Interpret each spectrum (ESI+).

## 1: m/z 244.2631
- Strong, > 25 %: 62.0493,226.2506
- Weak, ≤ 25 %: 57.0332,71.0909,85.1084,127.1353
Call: Tentative composition C15H34NO+. A better scan would help confirm this. Some main peaks are unassigned, so the spectrum may be mixed. Retention 6.0 min.

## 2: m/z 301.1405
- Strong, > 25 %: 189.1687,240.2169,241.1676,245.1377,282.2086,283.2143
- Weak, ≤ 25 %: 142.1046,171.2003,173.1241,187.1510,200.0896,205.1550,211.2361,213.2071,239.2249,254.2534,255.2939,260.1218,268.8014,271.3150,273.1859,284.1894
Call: Tentative composition C16H22NaO4+. A better scan would help confirm this. Retention 6.0 min.

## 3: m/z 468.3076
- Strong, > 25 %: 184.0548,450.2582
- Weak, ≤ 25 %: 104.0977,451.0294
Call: Tentative composition C22H47NO7P+. A better scan would help confirm this. Some main peaks are unassigned, so the spectrum may be mixed. Retention 6.1 min.

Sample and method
Source: Homo sapiens
Material: plasma
Extract: modified Folch chloroform/methanol
Method: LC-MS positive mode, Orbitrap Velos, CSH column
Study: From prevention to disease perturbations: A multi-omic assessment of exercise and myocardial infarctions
